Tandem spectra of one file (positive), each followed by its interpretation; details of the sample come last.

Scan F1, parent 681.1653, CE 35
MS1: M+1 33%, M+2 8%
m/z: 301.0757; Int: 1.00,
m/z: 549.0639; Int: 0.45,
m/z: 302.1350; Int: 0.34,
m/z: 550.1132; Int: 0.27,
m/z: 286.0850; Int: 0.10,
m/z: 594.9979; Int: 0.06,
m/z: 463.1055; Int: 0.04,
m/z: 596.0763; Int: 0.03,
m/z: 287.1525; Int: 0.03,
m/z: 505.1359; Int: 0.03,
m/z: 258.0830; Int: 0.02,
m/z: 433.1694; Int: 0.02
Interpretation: Ion C30H33O18+, likely [M+H]+ of C30H32O18; structure open. A better scan would help confirm this. Observed at 3099 s.
Fragment ions: 550.1132: C28H22O12+•; 302.1350: C14H22O7+•; 301.0757: C9H17O11+

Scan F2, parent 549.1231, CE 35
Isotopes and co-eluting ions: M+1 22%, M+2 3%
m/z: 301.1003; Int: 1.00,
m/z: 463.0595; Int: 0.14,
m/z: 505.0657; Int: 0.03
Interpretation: Tentatively Chrysoeriol 7-O-(6''-malonyl-glucoside), COc1cc(-c2cc(=O)c3c(O)cc(OC4OC(COC(=O)CC(=O)O)C(O)C(O)C4O)cc3o2)ccc1O or a related isomer (C25H24O14, [M+H]+). A better scan would help confirm this. Observed at 3100 s.
Possible structures (probability): 0.13 Peonidin 3-(6''-malonyl-glucoside), COc1cc(-c2[o+]c3cc(O)cc(O)c3cc2OC2OC(COC(=O)CC(=O)O)C(O)C(O)C2O)ccc1O as [M]+; 0.07 Chrysoeriol 7-O-(6''-malonyl-glucoside), COc1cc(-c2cc(=O)c3c(O)cc(OC4OC(COC(=O)CC(=O)O)C(O)C(O)C4O)cc3o2)ccc1O as [M+H]+; 0.05 Luteolin 4'-methyl ether 7-(6''-malonylglucoside), COc1ccc(-c2cc(=O)c3c(O)cc(OC4OC(COC(=O)CC(=O)O)C(O)C(O)C4O)cc3o2)cc1O as [M+H]+; 0.75 none of these
Fragment ions: 301.1003: C24H13+

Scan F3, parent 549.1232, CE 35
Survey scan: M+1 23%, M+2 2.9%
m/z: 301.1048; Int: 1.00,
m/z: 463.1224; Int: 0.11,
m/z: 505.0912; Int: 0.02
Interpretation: The ion is C25H25O14+. A better scan would help confirm this. Observed at 3102 s.

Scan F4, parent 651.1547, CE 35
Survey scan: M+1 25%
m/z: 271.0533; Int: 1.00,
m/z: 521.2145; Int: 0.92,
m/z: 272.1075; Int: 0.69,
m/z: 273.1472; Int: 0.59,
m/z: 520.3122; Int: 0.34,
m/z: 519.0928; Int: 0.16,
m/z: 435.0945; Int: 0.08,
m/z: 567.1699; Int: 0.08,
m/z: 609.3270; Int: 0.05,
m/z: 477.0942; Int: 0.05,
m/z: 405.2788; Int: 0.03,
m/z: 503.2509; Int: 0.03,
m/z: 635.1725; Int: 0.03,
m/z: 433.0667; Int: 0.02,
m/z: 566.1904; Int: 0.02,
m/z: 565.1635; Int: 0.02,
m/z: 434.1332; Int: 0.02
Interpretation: The ion is C29H31O17+. A better scan would help confirm this. Observed at 3099 s.

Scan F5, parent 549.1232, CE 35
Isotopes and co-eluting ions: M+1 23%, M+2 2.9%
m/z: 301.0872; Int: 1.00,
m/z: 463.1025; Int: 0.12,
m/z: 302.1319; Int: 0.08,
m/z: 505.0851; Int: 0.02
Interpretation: Likely Chrysoeriol 7-O-(6''-malonyl-glucoside), COc1cc(-c2cc(=O)c3c(O)cc(OC4OC(COC(=O)CC(=O)O)C(O)C(O)C4O)cc3o2)ccc1O or a close isomer (C25H24O14, [M+H]+). A better scan would help confirm this. Observed at 3102 s.
Possible structures (probability): 0.12 Chrysoeriol 7-O-(6''-malonyl-glucoside), COc1cc(-c2cc(=O)c3c(O)cc(OC4OC(COC(=O)CC(=O)O)C(O)C(O)C4O)cc3o2)ccc1O as [M+H]+; 0.04 Peonidin 3-(6''-malonyl-glucoside), COc1cc(-c2[o+]c3cc(O)cc(O)c3cc2OC2OC(COC(=O)CC(=O)O)C(O)C(O)C2O)ccc1O as [M]+; 0.03 Luteolin 4'-methyl ether 7-(6''-malonylglucoside), COc1ccc(-c2cc(=O)c3c(O)cc(OC4OC(COC(=O)CC(=O)O)C(O)C(O)C4O)cc3o2)cc1O as [M+H]+; 0.81 none of these
Fragment ions: 301.0872: C20H13O3+

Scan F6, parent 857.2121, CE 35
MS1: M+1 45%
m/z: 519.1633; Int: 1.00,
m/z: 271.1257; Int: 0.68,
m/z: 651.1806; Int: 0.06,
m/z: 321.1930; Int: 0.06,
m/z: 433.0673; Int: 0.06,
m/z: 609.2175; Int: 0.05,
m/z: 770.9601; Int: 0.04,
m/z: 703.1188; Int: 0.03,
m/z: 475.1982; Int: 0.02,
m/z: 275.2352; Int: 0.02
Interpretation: Tentative composition C40H41O21+. A better scan would help confirm this. Observed at 3098 s.
Fragment ions: 519.1633: C29H27O9+; 433.0673: C9H21O19+

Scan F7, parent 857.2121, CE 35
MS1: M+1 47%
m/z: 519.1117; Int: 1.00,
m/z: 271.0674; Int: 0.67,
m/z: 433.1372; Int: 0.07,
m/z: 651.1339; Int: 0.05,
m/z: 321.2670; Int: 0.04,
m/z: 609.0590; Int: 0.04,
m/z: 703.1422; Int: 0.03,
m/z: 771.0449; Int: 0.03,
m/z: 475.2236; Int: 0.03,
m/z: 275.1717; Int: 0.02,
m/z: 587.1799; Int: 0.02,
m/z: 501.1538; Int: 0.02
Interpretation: Tentative composition C40H41O21+. A better scan would help confirm this. Observed at 3096 s.
Fragment ions: 651.1339: C32H27O15+; 519.1117: C24H23O13+

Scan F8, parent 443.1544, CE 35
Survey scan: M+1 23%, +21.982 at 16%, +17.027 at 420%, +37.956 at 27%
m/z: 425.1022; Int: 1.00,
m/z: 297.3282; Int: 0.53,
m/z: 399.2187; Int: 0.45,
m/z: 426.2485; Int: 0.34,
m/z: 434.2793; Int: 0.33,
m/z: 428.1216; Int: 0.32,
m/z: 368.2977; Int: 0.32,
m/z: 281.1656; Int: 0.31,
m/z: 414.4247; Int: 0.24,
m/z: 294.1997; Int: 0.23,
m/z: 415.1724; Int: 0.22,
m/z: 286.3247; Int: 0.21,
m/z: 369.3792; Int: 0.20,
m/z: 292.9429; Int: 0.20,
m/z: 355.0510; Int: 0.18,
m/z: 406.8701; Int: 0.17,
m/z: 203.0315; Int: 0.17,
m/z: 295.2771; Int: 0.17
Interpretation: Tentative composition C20H27O11+. This ion alone may not settle the call. Some main peaks are unassigned, so the spectrum may be mixed. Observed at 3102 s.

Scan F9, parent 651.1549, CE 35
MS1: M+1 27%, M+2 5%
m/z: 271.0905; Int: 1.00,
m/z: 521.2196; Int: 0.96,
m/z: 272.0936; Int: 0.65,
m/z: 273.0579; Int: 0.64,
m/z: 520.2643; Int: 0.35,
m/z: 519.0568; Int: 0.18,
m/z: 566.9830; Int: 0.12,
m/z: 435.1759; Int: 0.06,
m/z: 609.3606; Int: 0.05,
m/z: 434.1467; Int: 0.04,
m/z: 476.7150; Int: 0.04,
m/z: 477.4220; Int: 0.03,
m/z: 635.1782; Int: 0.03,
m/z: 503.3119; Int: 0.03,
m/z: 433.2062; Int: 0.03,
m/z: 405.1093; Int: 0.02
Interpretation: The ion is C29H31O17+. A better scan would help confirm this. Some main peaks are unassigned, so the spectrum may be mixed. Observed at 3097 s.

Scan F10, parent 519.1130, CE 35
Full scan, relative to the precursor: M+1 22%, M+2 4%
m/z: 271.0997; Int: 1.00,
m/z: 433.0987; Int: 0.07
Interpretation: The ion is C24H23O13+. A better scan would help confirm this. Observed at 3090 s.

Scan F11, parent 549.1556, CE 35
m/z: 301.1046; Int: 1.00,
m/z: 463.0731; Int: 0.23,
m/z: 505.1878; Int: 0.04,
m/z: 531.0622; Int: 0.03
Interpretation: No formula scored well. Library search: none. The spectrum may be mixed. Observed at 3090 s.

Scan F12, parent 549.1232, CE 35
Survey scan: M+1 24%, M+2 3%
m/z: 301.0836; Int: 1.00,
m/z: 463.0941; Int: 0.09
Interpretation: The ion is C25H25O14+. A better scan would help confirm this. Observed at 3104 s.

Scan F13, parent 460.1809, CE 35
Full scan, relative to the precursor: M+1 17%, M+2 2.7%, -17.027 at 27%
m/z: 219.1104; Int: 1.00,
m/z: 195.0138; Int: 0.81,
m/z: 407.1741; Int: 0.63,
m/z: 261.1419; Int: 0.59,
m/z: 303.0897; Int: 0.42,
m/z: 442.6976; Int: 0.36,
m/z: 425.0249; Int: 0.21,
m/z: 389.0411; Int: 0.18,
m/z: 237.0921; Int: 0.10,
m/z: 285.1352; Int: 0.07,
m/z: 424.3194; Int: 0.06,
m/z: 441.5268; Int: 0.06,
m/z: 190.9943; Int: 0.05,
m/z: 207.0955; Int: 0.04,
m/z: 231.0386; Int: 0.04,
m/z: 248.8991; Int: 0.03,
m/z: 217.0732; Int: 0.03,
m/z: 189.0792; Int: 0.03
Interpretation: Tentative composition C20H30NO11+. A better scan would help confirm this. Observed at 3098 s.

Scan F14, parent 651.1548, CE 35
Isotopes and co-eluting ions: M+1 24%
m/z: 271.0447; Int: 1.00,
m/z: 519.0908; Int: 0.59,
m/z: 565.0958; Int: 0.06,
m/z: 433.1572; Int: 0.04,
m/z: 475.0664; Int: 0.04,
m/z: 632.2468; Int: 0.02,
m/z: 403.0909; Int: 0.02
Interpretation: Ion C29H31O17+, likely [M+H]+ of C29H30O17; structure open. A better scan would help confirm this. Observed at 3104 s.
Fragment ions: 565.0958: C28H21O13+; 519.0908: C27H19O11+; 271.0447: C11H11O8+

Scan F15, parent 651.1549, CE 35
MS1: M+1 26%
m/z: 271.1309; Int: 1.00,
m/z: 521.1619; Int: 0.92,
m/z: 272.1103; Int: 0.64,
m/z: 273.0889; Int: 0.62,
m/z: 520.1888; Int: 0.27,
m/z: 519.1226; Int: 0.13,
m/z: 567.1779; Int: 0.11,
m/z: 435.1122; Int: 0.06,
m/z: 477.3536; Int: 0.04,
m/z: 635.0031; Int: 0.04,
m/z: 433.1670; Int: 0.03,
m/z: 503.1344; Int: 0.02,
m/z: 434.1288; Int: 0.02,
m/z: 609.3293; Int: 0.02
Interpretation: The ion is C29H31O17+. A better scan would help confirm this. Observed at 3101 s.

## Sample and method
Listed for the study as a whole: Petroselinum crispum, blank sample
Acquired on: LTQ-FT (Thermo Fisher Scientific)
This injection: tissue: shoot; cultivar: Paramount; treatment: greenhouse grown
Project: LC-MS analysis of parsley
